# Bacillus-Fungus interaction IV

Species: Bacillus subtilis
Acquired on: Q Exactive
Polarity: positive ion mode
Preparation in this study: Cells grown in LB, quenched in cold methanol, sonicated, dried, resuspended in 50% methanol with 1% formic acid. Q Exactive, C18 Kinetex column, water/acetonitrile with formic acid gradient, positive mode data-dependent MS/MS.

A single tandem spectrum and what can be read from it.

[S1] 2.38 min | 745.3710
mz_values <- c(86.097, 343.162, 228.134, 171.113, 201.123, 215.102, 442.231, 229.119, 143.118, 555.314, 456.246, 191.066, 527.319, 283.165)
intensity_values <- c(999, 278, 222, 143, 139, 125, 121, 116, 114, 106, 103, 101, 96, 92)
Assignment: Small ions: 171.113 C8H15N2O2+, 86.097 C5H12N+. Possible markers: 86.097 (leucine or isoleucine immonium). Tentative formulas, best first: C30H57N4O17+ (100% of fragment height).
